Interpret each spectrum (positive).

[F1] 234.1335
[83.0498; 29 C5H7O+ (loss of C5H13NO4) / 110.0603; 16 C6H8NO+ (loss of C4H12O4) / 111.0443; 26 C6H7O2+ (loss of C4H13NO3) / 121.0286; 18 C7H5O2+ (loss of C3H15NO3) / 125.0599; 30 C7H9O2+ (loss of C3H11NO3) / 128.0707; 35 C6H10NO2+ (loss of C4H10O3) / 142.0863; 29 C7H12NO2+ (loss of C3H8O3) / 160.0969; 18 C7H14NO3+ (loss of C3H6O2) / 167.0339; 39 / 169.0495; 17 / 170.0811; 23 C8H12NO3+ (loss of C2H8O2) / 184.0968; 23 C9H14NO3+ (loss of CH6O2) / 185.0444; 100 / 202.1071; 30 C9H16NO4+ (loss of CH4O)]
Annotation: Likely formula C10H19NO5 ([M+H]+, ion C10H20NO5+). Likely class: Organooxygen compounds. Observed at 2.0 min.

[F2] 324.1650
[83.0496; 32 C5H7O+ / 84.0813; 90 C5H10N+ / 85.0290; 41 C4H5O2+ / 98.0241; 65 C4H4NO2+ / 113.0600; 36 C6H9O2+ / 116.0709; 50 C5H10NO2+ / 127.0396; 40 C6H7O3+ (loss of C7H19NO5) / 130.0503; 33 C5H8NO3+ (loss of C8H18O5) / 138.0552; 35 C7H8NO2+ (loss of C6H18O6) / 163.0619; 47 / 292.1390; 89 C12H22NO7+ (loss of CH4O) / 306.0989; 36 / 306.1429; 33 / 307.1289; 100]
Annotation: Ion formula probably C13H26NO8+. The call may need more than this one scan. Observed at 1.9 min.

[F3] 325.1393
[136.0759; 9 C8H10NO+ (loss of C7H11NO5) / 140.0707; 10 C7H10NO2+ (loss of C8H11NO4) / 144.0655; 9 C6H10NO3+ (loss of C9H11NO3) / 237.0869; 9 C11H13N2O4+ (loss of C4H8O2) / 247.1097; 9 / 263.1393; 10 C14H19N2O3+ (loss of CH2O3) / 279.1338; 13 C14H19N2O4+ (loss of CH2O2) / 280.1180; 10 C14H18NO5+ (loss of CH3NO) / 289.1178; 17 / 293.1129; 8 / 307.0912; 14 / 307.1288; 45 C15H19N2O5+ (loss of H2O) / 308.1148; 18 / 325.1400; 100 C15H21N2O6+ precursor]
Annotation: Likely formula C15H20N2O6 ([M+H]+, ion C15H21N2O6+). Observed at 1.9 min.

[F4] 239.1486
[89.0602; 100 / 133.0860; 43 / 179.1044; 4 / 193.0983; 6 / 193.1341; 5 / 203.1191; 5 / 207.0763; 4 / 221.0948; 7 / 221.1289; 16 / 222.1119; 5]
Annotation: Ranked ion formulas (unconfirmed): C10H23O6+ 0.54. If right, neutral C10H22O6, [M+H]+. Assuming C10H23O6+: fragments: 133.0860 C6H13O3+, 89.0602 C4H9O2+. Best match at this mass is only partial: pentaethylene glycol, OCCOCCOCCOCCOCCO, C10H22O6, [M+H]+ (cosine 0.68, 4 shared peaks). Observed at 2.2 min.

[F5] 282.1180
[127.0391; 47 C6H7O3+ (loss of C4H13NO5) / 137.0233; 7 C7H5O3+ (loss of C3H15NO5) / 169.0495; 27 C8H9O4+ (loss of C2H11NO4) / 197.0444; 100 C9H9O5+ (loss of CH11NO3)]
Annotation: Likely formula C10H16O8 ([M+NH4]+, ion C10H20NO8+). Observed at 2.4 min.

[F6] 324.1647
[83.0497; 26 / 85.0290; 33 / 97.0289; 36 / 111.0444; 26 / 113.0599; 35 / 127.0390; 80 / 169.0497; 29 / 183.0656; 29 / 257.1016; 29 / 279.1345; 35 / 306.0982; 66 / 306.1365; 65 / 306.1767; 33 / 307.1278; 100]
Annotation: Low-mass fragments fit 127.0390 C6H7O3+, 113.0599 C6H9O2+, 111.0444 C6H7O2+, 97.0289 C5H5O2+, 85.0290 C4H5O2+, 83.0497 C5H7O+. Formula: undetermined. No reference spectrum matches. Observed at 2.3 min.

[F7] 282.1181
[127.0392; 48 C6H7O3+ (loss of C4H13NO5) / 137.0235; 7 C7H5O3+ (loss of C3H15NO5) / 169.0495; 28 C8H9O4+ (loss of C2H11NO4) / 197.0445; 100 C9H9O5+ (loss of CH11NO3) / 233.0659; 4 C9H13O7+ (loss of CH7NO)]
Annotation: Likely formula C10H16O8 ([M+NH4]+, ion C10H20NO8+). Observed at 2.1 min.

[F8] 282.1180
[127.0391; 47 C6H7O3+ (loss of C4H13NO5) / 137.0233; 7 C7H5O3+ (loss of C3H15NO5) / 169.0495; 26 C8H9O4+ (loss of C2H11NO4) / 197.0445; 100 C9H9O5+ (loss of CH11NO3)]
Annotation: Likely formula C10H16O8 ([M+NH4]+, ion C10H20NO8+). Observed at 2.2 min.

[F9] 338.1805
[84.0449; 18 C4H6NO+ / 87.0447; 23 C4H7O2+ / 98.0606; 19 C5H8NO+ / 111.0443; 12 C6H7O2+ / 124.0760; 12 C7H10NO+ / 128.0708; 13 C6H10NO2+ / 130.0864; 64 C6H12NO2+ / 146.0811; 39 C6H12NO3+ (loss of C8H16O5) / 160.0968; 27 C7H14NO3+ (loss of C7H14O5) / 204.1231; 11 C9H18NO4+ (loss of C5H10O4) / 288.1436; 23 / 306.1545; 100 / 320.1198; 17 / 321.1078; 19]
Annotation: Likely formula C14H27NO8 ([M+H]+, ion C14H28NO8+). Observed at 1.9 min.

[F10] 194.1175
[91.0548; 4 C7H7+ (loss of C4H9NO2) / 121.0889; 6 C8H11N+• / 124.0507; 6 / 134.0962; 3 C9H12N+ (loss of C2H4O2) / 135.0441; 6 C8H7O2+ (loss of C3H9N) / 147.1168; 6 / 148.0755; 3 C9H10NO+ (loss of C2H6O) / 148.1121; 3 C10H14N+ (loss of CH2O2) / 162.0551; 2 / 162.0910; 5 C10H12NO+ (loss of CH4O) / 166.0862; 17 C9H12NO2+ (loss of C2H4) / 176.0705; 5 / 176.1069; 11 C11H14NO+ (loss of H2O) / 194.1174; 100 C11H16NO2+ precursor]
Annotation: Likely formula C11H15NO2 ([M+H]+, ion C11H16NO2+). Observed at 2.0 min.

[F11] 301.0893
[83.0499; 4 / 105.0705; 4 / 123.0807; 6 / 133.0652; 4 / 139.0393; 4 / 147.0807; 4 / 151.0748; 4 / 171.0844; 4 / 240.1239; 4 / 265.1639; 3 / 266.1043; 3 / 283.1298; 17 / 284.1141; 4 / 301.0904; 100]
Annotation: Low-mass fragments fit 139.0393 C7H7O3+, 123.0807 C8H11O+, 105.0705 C8H9+, 83.0499 C5H7O+. Formula: undetermined. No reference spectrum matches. Observed at 2.0 min.

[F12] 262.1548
[75.0447; 2 C3H7O2+ (loss of C11H13N3) / 83.0497; 3 C5H7O+ (loss of C9H13N3O) / 97.0764; 20 C5H9N2+ (loss of C9H11NO2) / 111.0443; 3 C6H7O2+ (loss of C8H13N3) / 115.0868; 3 C5H11N2O+ (loss of C9H9NO) / 121.0649; 40 C8H9O+ (loss of C6H11N3O) / 128.0706; 3 C6H10NO2+ (loss of C8H10N2) / 170.0813; 2 / 177.1021; 5 C10H13N2O+ (loss of C4H7NO) / 201.1022; 4 C12H13N2O+ (loss of C2H7NO) / 219.1127; 43 C12H15N2O2+ (loss of C2H5N) / 262.1562; 100 C14H20N3O2+ precursor]
Annotation: Likely formula C14H19N3O2 ([M+H]+, ion C14H20N3O2+). Observed at 2.4 min.

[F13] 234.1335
[83.0497; 28 C5H7O+ (loss of C5H13NO4) / 99.0444; 19 C5H7O2+ (loss of C5H13NO3) / 100.0761; 18 C5H10NO+ (loss of C5H10O4) / 110.0603; 50 C6H8NO+ (loss of C4H12O4) / 111.0443; 35 C6H7O2+ (loss of C4H13NO3) / 124.0758; 30 C7H10NO+ (loss of C3H10O4) / 125.0598; 40 C7H9O2+ (loss of C3H11NO3) / 128.0707; 76 C6H10NO2+ (loss of C4H10O3) / 142.0863; 100 C7H12NO2+ (loss of C3H8O3) / 160.0968; 59 C7H14NO3+ (loss of C3H6O2) / 170.0811; 53 C8H12NO3+ (loss of C2H8O2) / 184.0968; 62 C9H14NO3+ (loss of CH6O2) / 185.0444; 35 / 202.1072; 64 C9H16NO4+ (loss of CH4O)]
Annotation: Tentatively N-(4-hydroxy-2,5-dimethoxy-6-methyloxan-3-yl)acetamide, COC1OC(C)C(OC)C(O)C1NC(C)=O or a related isomer (C10H19NO5, [M+H]+). Observed at 1.9 min.

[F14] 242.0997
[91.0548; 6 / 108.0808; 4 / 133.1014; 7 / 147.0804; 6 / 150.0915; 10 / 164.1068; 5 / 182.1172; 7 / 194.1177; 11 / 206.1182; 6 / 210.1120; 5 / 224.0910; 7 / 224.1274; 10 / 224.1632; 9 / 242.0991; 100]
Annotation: Mass differences fit H2O to 224.0910. Low-mass fragments fit 91.0548 C7H7+. Commonly read as 91.0548 (benzyl or tropylium), though other structures fit. Formula: undetermined. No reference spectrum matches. Observed at 1.8 min.

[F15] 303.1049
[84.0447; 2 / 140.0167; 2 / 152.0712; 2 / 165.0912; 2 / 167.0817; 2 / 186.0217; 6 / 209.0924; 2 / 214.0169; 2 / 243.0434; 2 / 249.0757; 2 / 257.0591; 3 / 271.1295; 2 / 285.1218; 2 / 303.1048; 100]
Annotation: Ion formula probably C11H20NaO8+. This ion alone may not settle the call. Observed at 1.9 min.

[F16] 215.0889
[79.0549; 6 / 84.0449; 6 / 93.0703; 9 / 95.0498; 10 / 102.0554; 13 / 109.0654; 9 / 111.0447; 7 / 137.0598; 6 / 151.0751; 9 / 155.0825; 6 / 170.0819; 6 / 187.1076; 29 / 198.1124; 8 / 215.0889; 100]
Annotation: Low-mass fragments fit 170.0819 C8H12NO3+, 79.0549 C6H7+. Formula: undetermined. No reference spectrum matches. Observed at 1.9 min.

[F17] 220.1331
[83.0497; 3 C5H7O+ (loss of C8H11NO) / 96.0449; 6 C5H6NO+ (loss of C8H12O) / 110.0604; 3 C6H8NO+ (loss of C7H10O) / 111.0444; 12 C6H7O2+ (loss of C7H11N) / 113.0600; 7 C6H9O2+ (loss of C7H9N) / 116.0708; 4 C5H10NO2+ (loss of C8H8) / 128.0708; 11 C6H10NO2+ (loss of C7H8) / 138.0550; 6 C7H8NO2+ (loss of C6H10) / 146.0811; 9 / 170.0812; 8 / 188.0916; 5 / 202.0854; 2 / 202.1227; 3 C13H16NO+ (loss of H2O) / 220.1332; 100 C13H18NO2+ precursor]
Annotation: Likely formula C13H17NO2 ([M+H]+, ion C13H18NO2+). Observed at 2.1 min.

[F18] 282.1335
[97.0288; 10 C5H5O2+ (loss of C9H15NO3) / 111.0443; 7 C6H7O2+ (loss of C8H13NO3) / 127.0391; 45 C6H7O3+ (loss of C8H13NO2) / 149.0960; 8 C10H13O+ (loss of C4H7NO4) / 151.0753; 9 C9H11O2+ (loss of C5H9NO3) / 169.0496; 30 C8H9O4+ (loss of C6H11NO) / 178.0863; 14 C10H12NO2+ (loss of C4H8O3) / 194.1178; 10 C11H16NO2+ (loss of C3H4O3) / 197.0445; 90 C9H9O5+ (loss of C5H11N) / 215.0547; 16 / 224.0918; 15 C11H14NO4+ (loss of C3H6O) / 236.1279; 30 C13H18NO3+ (loss of CH2O2) / 264.1237; 9 C14H18NO4+ (loss of H2O) / 282.1344; 100 C14H20NO5+ precursor]
Annotation: Likely CC(=O)CC(C)NC(Cc1ccc(O)c(O)c1)C(=O)O or a close isomer (C14H19NO5, [M+H]+). Observed at 1.9 min.

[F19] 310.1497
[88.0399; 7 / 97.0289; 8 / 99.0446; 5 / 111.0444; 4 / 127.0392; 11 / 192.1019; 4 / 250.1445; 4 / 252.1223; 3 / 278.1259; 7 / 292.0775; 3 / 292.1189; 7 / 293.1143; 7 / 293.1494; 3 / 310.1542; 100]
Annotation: Low-mass fragments fit 99.0446 C5H7O2+, 97.0289 C5H5O2+, 88.0399 C3H6NO2+. Formula: undetermined. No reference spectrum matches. Observed at 2.3 min.

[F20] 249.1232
[97.0288; 2 C5H5O2+ (loss of C8H12N2O) / 127.0391; 7 C6H7O3+ (loss of C7H10N2) / 144.0808; 8 C10H10N+ (loss of C3H7NO3) / 158.0965; 12 C11H12N+ (loss of C2H5NO3) / 170.0962; 3 C12H12N+ (loss of CH5NO3) / 172.0993; 11 C11H12N2+• / 187.1230; 43 C12H15N2+ (loss of CH2O3) / 202.0861; 11 C12H12NO2+ (loss of CH5NO) / 203.1181; 2 C12H15N2O+ (loss of CH2O2) / 213.1021; 6 C13H13N2O+ (loss of 2 H2O) / 231.1129; 26 C13H15N2O2+ (loss of H2O) / 231.1468; 3 / 232.1336; 2 / 249.1234; 100 C13H17N2O3+ precursor]
Annotation: Likely formula C13H16N2O3 ([M+H]+, ion C13H17N2O3+). Observed at 1.9 min.

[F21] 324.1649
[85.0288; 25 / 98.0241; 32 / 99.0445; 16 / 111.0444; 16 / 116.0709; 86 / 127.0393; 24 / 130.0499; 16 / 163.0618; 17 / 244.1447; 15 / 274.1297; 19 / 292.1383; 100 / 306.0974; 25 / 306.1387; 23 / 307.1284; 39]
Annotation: Low-mass fragments fit 130.0499 C5H8NO3+, 127.0393 C6H7O3+, 116.0709 C5H10NO2+, 111.0444 C6H7O2+, 99.0445 C5H7O2+, 98.0241 C4H4NO2+, 85.0288 C4H5O2+. Formula: undetermined. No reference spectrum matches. Observed at 1.8 min.

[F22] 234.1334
[83.0497; 100 C5H7O+ (loss of C5H13NO4) / 97.0652; 28 C6H9O+ (loss of C4H11NO4) / 100.0761; 28 C5H10NO+ (loss of C5H10O4) / 110.0604; 72 C6H8NO+ (loss of C4H12O4) / 111.0443; 74 C6H7O2+ (loss of C4H13NO3) / 124.0758; 24 C7H10NO+ (loss of C3H10O4) / 125.0598; 65 C7H9O2+ (loss of C3H11NO3) / 126.0550; 24 C6H8NO2+ (loss of C4H12O3) / 128.0707; 81 C6H10NO2+ (loss of C4H10O3) / 142.0863; 74 C7H12NO2+ (loss of C3H8O3) / 152.0705; 54 C8H10NO2+ (loss of C2H10O3) / 170.0812; 47 C8H12NO3+ (loss of C2H8O2) / 184.0968; 52 C9H14NO3+ (loss of CH6O2) / 202.1075; 74 C9H16NO4+ (loss of CH4O)]
Annotation: Tentatively N-(4-hydroxy-2,5-dimethoxy-6-methyloxan-3-yl)acetamide, COC1OC(C)C(OC)C(O)C1NC(C)=O or a related isomer (C10H19NO5, [M+H]+). Likely class: Organooxygen compounds. Observed at 2.3 min.

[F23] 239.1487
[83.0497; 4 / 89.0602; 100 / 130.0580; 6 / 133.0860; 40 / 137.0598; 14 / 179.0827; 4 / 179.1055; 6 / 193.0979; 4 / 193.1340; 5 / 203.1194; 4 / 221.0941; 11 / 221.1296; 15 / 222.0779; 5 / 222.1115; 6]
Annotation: Ranked ion formulas (unconfirmed): C10H23O6+ 0.69. If right, neutral C10H22O6, [M+H]+. Assuming C10H23O6+: peaks explained: 137.0598 C8H9O2+, 133.0860 C6H13O3+, 89.0602 C4H9O2+, 83.0497 C5H7O+. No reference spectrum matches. Observed at 2.1 min.

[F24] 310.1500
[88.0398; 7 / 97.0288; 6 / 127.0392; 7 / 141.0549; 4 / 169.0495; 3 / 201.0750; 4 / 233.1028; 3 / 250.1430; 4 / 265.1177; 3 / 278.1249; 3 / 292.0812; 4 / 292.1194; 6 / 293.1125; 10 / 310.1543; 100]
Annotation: Mass differences fit CH4O to 278.1249. Low-mass fragments fit 97.0288 C5H5O2+, 88.0398 C3H6NO2+. Formula: undetermined. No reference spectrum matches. Observed at 2.1 min.

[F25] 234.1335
[83.0497; 100 C5H7O+ (loss of C5H13NO4) / 97.0652; 47 C6H9O+ (loss of C4H11NO4) / 98.0604; 29 C5H8NO+ (loss of C5H12O4) / 110.0603; 65 C6H8NO+ (loss of C4H12O4) / 111.0443; 69 C6H7O2+ (loss of C4H13NO3) / 124.0758; 35 C7H10NO+ (loss of C3H10O4) / 125.0598; 84 C7H9O2+ (loss of C3H11NO3) / 128.0707; 91 C6H10NO2+ (loss of C4H10O3) / 142.0862; 78 C7H12NO2+ (loss of C3H8O3) / 152.0705; 44 C8H10NO2+ (loss of C2H10O3) / 166.0861; 43 C9H12NO2+ (loss of CH8O3) / 170.0811; 45 C8H12NO3+ (loss of C2H8O2) / 184.0968; 75 C9H14NO3+ (loss of CH6O2) / 202.1072; 75 C9H16NO4+ (loss of CH4O)]
Annotation: Tentatively N-(4-hydroxy-2,5-dimethoxy-6-methyloxan-3-yl)acetamide, COC1OC(C)C(OC)C(O)C1NC(C)=O or a related isomer (C10H19NO5, [M+H]+). Observed at 2.2 min.

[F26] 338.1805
[84.0449; 9 C4H6NO+ / 85.0291; 8 C4H5O2+ / 87.0446; 40 C4H7O2+ / 98.0605; 22 C5H8NO+ / 128.0707; 8 C6H10NO2+ / 130.0864; 92 C6H12NO2+ / 146.0811; 42 C6H12NO3+ (loss of C8H16O5) / 160.0968; 14 C7H14NO3+ (loss of C7H14O5) / 172.0967; 10 C8H14NO3+ (loss of C6H14O5) / 204.1227; 11 C9H18NO4+ (loss of C5H10O4) / 288.1437; 22 / 306.1545; 100 / 320.1169; 10 / 321.1081; 9]
Annotation: Likely formula C14H27NO8 ([M+H]+, ion C14H28NO8+). Observed at 2.1 min.

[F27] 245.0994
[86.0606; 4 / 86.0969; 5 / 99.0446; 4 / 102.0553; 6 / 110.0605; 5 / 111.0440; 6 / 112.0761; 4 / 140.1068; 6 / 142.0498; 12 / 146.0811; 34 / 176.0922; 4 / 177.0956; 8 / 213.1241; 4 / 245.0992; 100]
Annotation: Low-mass fragments fit 112.0761 C6H10NO+, 102.0553 C4H8NO2+. Formula: undetermined. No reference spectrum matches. Observed at 1.9 min.

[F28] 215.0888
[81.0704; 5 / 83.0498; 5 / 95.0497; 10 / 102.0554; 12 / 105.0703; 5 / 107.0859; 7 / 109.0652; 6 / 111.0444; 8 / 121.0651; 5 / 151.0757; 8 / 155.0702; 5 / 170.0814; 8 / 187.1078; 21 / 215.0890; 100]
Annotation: Ion formula probably C8H16NaO5+. Observed at 1.8 min.

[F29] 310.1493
[85.0290; 45 C4H5O2+ / 88.0399; 53 / 97.0288; 74 C5H5O2+ / 99.0444; 36 C5H7O2+ / 109.0287; 35 C6H5O2+ / 117.0549; 47 C5H9O3+ (loss of C7H15NO5) / 124.1121; 66 / 127.0392; 100 C6H7O3+ (loss of C6H17NO5) / 180.1020; 48 C10H14NO2+ (loss of C2H10O6) / 201.0757; 37 C9H13O5+ (loss of C3H11NO3) / 250.1437; 37 / 292.0820; 39 / 292.1207; 69 / 293.1140; 65]
Annotation: Ion formula C12H24NO8+; adduct and structure open. This scan alone may not settle the call. Observed at 2.4 min.

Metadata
Source given for the study: environmental samples
Acquired on: Q Exactive
Preparation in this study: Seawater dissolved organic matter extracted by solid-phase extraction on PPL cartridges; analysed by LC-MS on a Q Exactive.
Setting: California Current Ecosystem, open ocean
Extract: solid-phase extraction, PPL cartridge
Material: seawater dissolved organic matter
Project: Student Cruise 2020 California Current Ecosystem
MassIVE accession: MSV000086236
